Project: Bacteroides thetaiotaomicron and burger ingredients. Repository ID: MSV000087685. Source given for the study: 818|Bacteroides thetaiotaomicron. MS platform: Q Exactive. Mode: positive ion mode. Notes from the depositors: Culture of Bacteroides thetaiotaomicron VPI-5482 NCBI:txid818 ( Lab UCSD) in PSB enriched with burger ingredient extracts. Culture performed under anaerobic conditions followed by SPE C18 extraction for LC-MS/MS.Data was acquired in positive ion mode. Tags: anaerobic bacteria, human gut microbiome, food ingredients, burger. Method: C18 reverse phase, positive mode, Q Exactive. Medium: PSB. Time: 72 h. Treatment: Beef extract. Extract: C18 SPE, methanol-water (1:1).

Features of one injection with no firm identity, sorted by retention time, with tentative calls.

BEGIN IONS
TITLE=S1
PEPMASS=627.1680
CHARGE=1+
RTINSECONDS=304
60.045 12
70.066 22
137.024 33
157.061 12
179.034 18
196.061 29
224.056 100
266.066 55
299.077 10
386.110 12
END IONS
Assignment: [M+H]+ of C26H30N2O16; a weak lead is O=C(NC(COC(=O)C(CO)NC(=O)c1cc(C2OC(CO)C(O)C(O)C2O)cc(O)c1O)C(=O)O)c1cccc(O)c1O or something close to it. Likely class: Peptidomimetics. Estimated probability 0.52.
Structure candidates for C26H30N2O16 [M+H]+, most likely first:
- 0.20 O=C(NC(COC(=O)C(CO)NC(=O)c1cccc(O)c1O)C(=O)O)c1cc(C2OC(CO)C(O)C(O)C2O)cc(O)c1O
- 0.12 O=C(NC(COC(=O)C(CO)NC(=O)c1cc(C2OC(CO)C(O)C(O)C2O)cc(O)c1O)C(=O)O)c1cccc(O)c1O
- 0.68 something else

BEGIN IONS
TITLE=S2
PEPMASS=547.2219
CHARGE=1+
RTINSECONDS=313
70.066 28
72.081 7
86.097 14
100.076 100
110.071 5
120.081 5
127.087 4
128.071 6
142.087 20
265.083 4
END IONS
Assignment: By mass alone: 142.087 C7H12NO2+, 128.071 C6H10NO2+, 120.081 C8H10N+, 100.076 C5H10NO+, 86.097 C5H12N+, 72.081 C4H10N+, 70.066 C4H8N+. Possible markers: 70.066 (proline immonium). No formula scored well. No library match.

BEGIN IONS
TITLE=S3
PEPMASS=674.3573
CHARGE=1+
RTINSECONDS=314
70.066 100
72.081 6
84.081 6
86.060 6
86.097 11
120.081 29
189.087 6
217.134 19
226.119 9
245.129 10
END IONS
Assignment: By mass alone: 120.081 C8H10N+, 86.097 C5H12N+, 86.060 C4H8NO+, 84.081 C5H10N+, 72.081 C4H10N+, 70.066 C4H8N+. Possible markers: 120.081 (phenylalanine immonium), 70.066 (proline immonium). No formula scored well. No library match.

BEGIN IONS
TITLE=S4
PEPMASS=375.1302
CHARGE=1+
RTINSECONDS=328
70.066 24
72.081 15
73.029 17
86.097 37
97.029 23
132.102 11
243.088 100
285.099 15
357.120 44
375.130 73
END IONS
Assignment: Losses from the precursor: H2O to 357.120, C5H8O4 to 243.088. Fragments: 357.120 C17H17N4O5+, 243.088 C12H11N4O2+, 86.097 C5H12N+, 70.066 C4H8N+. C17H19N4O6+; most likely C17H18N4O6 as [M+H]+. No structure assigned. Likely class: Pteridines and derivatives. Estimated probability 0.96.
Structure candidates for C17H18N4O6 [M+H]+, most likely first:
- 0.30 Vitamin B2 aldehyde, Cc1cc2nc3c(=O)[nH]c(=O)nc-3n(CC(O)C(O)C(O)C=O)c2cc1C
- 0.14 Cc1cc2nc3c(=O)[nH]c(=O)nc-3n(CC3OC(O)C(O)C3O)c2cc1C
- 0.56 something else

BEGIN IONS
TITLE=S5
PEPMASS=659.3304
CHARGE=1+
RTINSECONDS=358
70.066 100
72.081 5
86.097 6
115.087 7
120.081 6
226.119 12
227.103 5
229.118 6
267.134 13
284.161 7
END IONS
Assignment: By mass alone: 120.081 C8H10N+, 115.087 C5H11N2O+, 86.097 C5H12N+, 70.066 C4H8N+. Possible markers: 70.066 (proline immonium). No formula scored well. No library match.

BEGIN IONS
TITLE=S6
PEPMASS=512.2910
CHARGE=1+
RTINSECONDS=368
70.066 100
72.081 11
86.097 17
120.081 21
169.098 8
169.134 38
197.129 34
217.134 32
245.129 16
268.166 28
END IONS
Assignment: By mass alone: 169.134 C9H17N2O+, 120.081 C8H10N+, 86.097 C5H12N+, 72.081 C4H10N+, 70.066 C4H8N+. Possible markers: 120.081 (phenylalanine immonium), 70.066 (proline immonium). Formula candidates: C32H38N3O3+, score 0.19. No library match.

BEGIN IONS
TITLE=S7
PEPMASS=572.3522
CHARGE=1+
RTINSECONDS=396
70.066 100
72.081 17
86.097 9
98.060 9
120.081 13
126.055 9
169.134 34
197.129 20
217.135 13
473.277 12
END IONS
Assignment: By mass alone: 169.134 C9H17N2O+, 126.055 C6H8NO2+, 120.081 C8H10N+, 98.060 C5H8NO+, 86.097 C5H12N+, 72.081 C4H10N+, 70.066 C4H8N+. Possible markers: 70.066 (proline immonium). Formula candidates: C32H50N3O4S+, score 0.30. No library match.

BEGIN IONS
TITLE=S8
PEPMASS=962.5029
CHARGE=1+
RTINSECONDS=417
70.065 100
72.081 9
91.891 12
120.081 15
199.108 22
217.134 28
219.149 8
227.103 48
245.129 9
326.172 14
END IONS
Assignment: Peaks explained: 227.103 C10H15N2O4+, 217.134 C13H17N2O+, 199.108 C9H15N2O3+, 70.065 C4H8N+. C48H68N9O12+; most likely C48H67N9O12 as [M+H]+. No structure assigned. Estimated probability 0.89.
Structure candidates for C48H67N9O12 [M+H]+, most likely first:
- 0.10 CC(NC(=O)C(N)C(C)C)C(=O)N1CCCC1C(=O)NC(Cc1ccccc1)C(=O)N1CCCC1C(=O)NC(CCC(=O)O)C(=O)NC(C(=O)NC(Cc1ccccc1)C(=O)NCC(=O)O)C(C)C (in silico)
- 0.90 something else

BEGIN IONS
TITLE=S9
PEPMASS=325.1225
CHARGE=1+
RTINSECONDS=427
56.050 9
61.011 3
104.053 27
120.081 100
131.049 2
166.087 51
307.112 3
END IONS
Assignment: Assigned ions: 166.087 C9H12NO2+, 120.081 C8H10N+, 104.053 C4H10NS+, 56.050 C3H6N+. [M+H]+ of C15H20N2O4S; probably N-formylmethionylphenylalanine, CSCCC(NC=O)C(=O)NC(Cc1ccccc1)C(=O)O or a near isomer. Likely class: Carboxylic acids and derivatives. Estimated probability 0.75.
Structure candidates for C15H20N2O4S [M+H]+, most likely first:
- 0.75 N-formylmethionylphenylalanine, CSCCC(NC=O)C(=O)NC(Cc1ccccc1)C(=O)O
- 0.25 something else

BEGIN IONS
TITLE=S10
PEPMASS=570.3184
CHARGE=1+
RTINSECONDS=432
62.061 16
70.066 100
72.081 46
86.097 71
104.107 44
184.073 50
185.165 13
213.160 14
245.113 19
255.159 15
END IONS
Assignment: By mass alone: 104.107 C5H14NO+, 86.097 C5H12N+, 72.081 C4H10N+, 70.066 C4H8N+, 62.061 C2H8NO+. Possible markers: 104.107 (choline), 70.066 (proline immonium). Formula candidates: C31H44N3O7+, score 0.36. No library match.

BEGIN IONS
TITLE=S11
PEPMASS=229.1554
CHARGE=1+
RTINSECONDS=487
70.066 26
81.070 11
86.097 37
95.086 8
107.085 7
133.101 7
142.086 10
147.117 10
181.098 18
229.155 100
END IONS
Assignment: Fragment formulas: 181.098 C9H13N2O2+, 86.097 C5H12N+, 81.070 C6H9+, 70.066 C4H8N+. Ion formula probably C11H21N2O3+. Likely class: Carboxylic acids and derivatives. Estimated probability 0.82.

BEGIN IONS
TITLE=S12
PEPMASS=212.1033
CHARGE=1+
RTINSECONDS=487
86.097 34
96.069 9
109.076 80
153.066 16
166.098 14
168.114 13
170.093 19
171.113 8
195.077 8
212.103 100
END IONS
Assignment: Losses from the precursor: C2H2O to 170.093, CO2 to 168.114, CH2O2 to 166.098. Main product ions: 170.093 C7H12N3O2+, 168.114 C8H14N3O+, 166.098 C8H12N3O+, 153.066 C7H9N2O2+, 109.076 C6H9N2+, 86.097 C5H12N+. [M+H]+ of C9H13N3O3; a weak lead is N-Acetyl-3-methylhistidine, CC(=O)NC(Cc1cncn1C)C(=O)O or something close to it. Likely class: Carboxylic acids and derivatives. Estimated probability 0.68.
Structure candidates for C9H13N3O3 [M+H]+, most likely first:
- 0.34 N-Acetyl-3-methylhistidine, CC(=O)NC(Cc1cncn1C)C(=O)O
- 0.07 N-Acetyl-1-methyl-histidine, CC(=O)NC(Cc1cn(C)cn1)C(=O)O
- 0.59 something else

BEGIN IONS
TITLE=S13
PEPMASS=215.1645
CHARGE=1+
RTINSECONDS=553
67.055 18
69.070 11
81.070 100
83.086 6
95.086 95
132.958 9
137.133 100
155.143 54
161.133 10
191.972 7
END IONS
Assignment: Losses from the precursor: 3 H2O to 161.133, C2H4O2 to 155.143. Peaks explained: 155.143 C10H19O+, 137.133 C10H17+, 95.086 C7H11+, 81.070 C6H9+. C12H23O3+; most likely C12H22O3 as [M+H]+. No structure assigned. Estimated probability 0.96.

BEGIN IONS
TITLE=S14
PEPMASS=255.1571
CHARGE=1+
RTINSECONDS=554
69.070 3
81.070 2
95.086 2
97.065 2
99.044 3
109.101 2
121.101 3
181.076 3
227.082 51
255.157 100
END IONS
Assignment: Assigned ions: 121.101 C9H13+, 109.101 C8H13+, 99.044 C5H7O2+, 97.065 C6H9O+, 95.086 C7H11+, 69.070 C5H9+. Ion formula probably C12H24NaO4+.

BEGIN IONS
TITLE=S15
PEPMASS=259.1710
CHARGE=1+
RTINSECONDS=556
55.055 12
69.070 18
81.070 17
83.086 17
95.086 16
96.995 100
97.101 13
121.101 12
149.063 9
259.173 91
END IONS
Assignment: By mass alone: 121.101 C9H13+, 97.101 C7H13+, 95.086 C7H11+, 83.086 C6H11+, 81.070 C6H9+, 69.070 C5H9+, 55.055 C4H7+. No formula scored well. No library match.

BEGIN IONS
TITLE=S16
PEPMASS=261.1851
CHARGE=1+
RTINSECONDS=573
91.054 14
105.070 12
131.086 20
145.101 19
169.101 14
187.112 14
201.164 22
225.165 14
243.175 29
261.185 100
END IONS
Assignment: Losses from the precursor: H2O to 243.175, 2 H2O to 225.165, C2H4O2 to 201.164. By mass alone: 145.101 C11H13+, 131.086 C10H11+, 105.070 C8H9+, 91.054 C7H7+. Possible markers: 91.054 (benzyl or tropylium). No formula scored well. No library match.

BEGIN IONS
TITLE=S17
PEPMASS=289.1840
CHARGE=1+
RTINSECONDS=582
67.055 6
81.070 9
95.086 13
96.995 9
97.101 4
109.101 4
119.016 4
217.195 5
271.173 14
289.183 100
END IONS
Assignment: Losses from the precursor: H2O to 271.173. By mass alone: 109.101 C8H13+, 97.101 C7H13+, 95.086 C7H11+, 81.070 C6H9+, 67.055 C5H7+. No formula scored well. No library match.

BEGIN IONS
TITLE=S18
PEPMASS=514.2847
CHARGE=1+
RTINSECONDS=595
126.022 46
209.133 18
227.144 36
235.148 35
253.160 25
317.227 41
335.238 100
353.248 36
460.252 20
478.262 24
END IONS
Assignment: Losses from the precursor: 2 H2O to 478.262, 3 H2O to 460.252. Assigned ions: 335.238 C24H31O+, 317.227 C24H29+, 126.022 C2H8NO3S+. Tentatively 7-oxo-taurodeoxycholate, CC(CCC(=O)NCCS(=O)(=O)O)C1CCC2C3C(=O)CC4CC(O)CCC4(C)C3CC(O)C12C (C26H43NO7S, [M+H]+). Likely class: Steroids and steroid derivatives. Estimated probability 0.53.
Structure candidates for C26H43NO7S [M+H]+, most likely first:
- 0.53 7-oxo-taurodeoxycholate, CC(CCC(=O)NCCS(=O)(=O)O)C1CCC2C3C(=O)CC4CC(O)CCC4(C)C3CC(O)C12C
- 0.47 something else

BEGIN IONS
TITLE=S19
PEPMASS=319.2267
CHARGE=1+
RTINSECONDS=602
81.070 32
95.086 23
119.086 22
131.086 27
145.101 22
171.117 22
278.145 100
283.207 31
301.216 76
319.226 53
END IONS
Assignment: Losses from the precursor: H2O to 301.216, 2 H2O to 283.207. Fragments: 301.216 C20H29O2+, 283.207 C20H27O+, 145.101 C11H13+, 131.086 C10H11+, 95.086 C7H11+, 81.070 C6H9+. Composition C20H31O3+; not identified further. Estimated probability 1.00.
Structure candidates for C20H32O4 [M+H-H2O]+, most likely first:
- 0.30 11-deoxy Prostaglandin E2, CCCCCC(O)C=CC1CCC(=O)C1CC=CCCCC(=O)O
- 0.08 CCCCCCC(O)C=CC1CCC(=O)C1CC=CCCC(=O)O
- 0.04 Prostaglandin F2-alpha 1,11-lactone, CCCCCC(O)C=CC1C2CC(O)C1CC=CCCCC(=O)O2
- 0.58 something else

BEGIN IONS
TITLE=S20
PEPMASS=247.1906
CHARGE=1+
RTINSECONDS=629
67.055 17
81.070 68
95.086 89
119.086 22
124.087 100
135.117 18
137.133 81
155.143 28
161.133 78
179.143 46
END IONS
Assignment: Fragments: 179.143 C12H19O+, 161.133 C12H17+, 155.143 C10H19O+, 137.133 C10H17+, 95.086 C7H11+, 81.070 C6H9+. C13H27O4+; most likely C13H26O4 as [M+H]+. No structure assigned. Estimated probability 0.99.

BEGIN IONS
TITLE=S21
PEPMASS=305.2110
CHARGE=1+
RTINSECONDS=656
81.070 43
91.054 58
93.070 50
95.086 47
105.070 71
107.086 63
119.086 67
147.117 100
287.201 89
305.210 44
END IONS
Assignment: Losses from the precursor: H2O to 287.201. Main product ions: 287.201 C19H27O2+, 147.117 C11H15+, 105.070 C8H9+. A weak lead: MG 16:4, C19H30O4, [M+H-H2O]+. Estimated probability 0.60.

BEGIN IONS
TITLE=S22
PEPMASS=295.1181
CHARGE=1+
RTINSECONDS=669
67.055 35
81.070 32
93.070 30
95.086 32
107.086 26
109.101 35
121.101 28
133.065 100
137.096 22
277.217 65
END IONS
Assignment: Losses from the precursor: C6H10O5 to 133.065. Peaks explained: 133.065 C9H9O+, 109.101 C8H13+, 95.086 C7H11+, 93.070 C7H9+, 81.070 C6H9+, 67.055 C5H7+. Tentatively Tutin, C=C(C)C1C2OC(=O)C1C1(O)C3OC3C3(CO3)C1(C)C2O (C15H18O6, [M+H]+). Estimated probability 0.58.
Structure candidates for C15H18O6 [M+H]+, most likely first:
- 0.58 Tutin, C=C(C)C1C2OC(=O)C1C1(O)C3OC3C3(CO3)C1(C)C2O
- 0.18 Corianin, C=C(C)C1C2OC(=O)C1C1(O)C3OC3C3(O)COC2C31C
- 0.24 something else

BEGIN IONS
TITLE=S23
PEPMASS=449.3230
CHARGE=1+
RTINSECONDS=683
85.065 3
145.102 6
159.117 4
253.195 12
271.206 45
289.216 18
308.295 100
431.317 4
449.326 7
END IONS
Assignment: By mass alone: 145.102 C11H13+. Formula candidates: C22H45N2O7+, score 0.28. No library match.
